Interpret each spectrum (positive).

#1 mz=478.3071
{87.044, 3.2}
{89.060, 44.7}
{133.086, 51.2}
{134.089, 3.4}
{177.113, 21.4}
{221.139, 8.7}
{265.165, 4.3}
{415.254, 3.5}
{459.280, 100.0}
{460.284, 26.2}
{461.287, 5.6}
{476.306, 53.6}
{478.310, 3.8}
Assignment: Small ions: 89.060 C4H9O2+. Formula: undetermined. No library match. RT 173 s.

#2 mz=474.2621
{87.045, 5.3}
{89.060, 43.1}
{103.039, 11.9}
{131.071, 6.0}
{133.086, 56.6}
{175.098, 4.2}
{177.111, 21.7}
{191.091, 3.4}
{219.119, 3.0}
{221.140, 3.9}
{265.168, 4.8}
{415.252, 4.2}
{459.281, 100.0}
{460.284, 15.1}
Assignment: Small ions: 103.039 C4H7O3+, 89.060 C4H9O2+, 87.045 C4H7O2+. Formula: undetermined. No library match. RT 174 s.

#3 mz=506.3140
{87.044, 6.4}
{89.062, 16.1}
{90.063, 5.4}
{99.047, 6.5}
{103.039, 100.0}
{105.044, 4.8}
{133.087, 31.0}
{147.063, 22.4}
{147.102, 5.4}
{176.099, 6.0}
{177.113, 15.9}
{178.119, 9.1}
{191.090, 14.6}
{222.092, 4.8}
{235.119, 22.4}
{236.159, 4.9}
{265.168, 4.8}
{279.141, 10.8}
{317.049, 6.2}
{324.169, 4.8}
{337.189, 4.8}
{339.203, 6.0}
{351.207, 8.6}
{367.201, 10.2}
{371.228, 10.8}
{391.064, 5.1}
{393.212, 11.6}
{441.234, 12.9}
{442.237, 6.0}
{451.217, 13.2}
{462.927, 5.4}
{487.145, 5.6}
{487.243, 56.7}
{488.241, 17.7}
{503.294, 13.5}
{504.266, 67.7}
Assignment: Small ions: 147.102 C7H15O3+, 103.039 C4H7O3+, 87.044 C4H7O2+. Formula: undetermined. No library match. RT 175 s.

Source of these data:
Species: Homo sapiens
MS platform: maXis impact HD
Preparation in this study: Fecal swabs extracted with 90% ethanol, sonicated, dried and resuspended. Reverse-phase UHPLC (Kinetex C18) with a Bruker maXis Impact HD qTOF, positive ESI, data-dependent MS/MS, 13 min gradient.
Material: stool (fecal swab)
Extract: 90% ethanol-water
Method: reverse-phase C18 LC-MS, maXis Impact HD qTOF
Data set: American Gut Phase 1 - Metabolomics
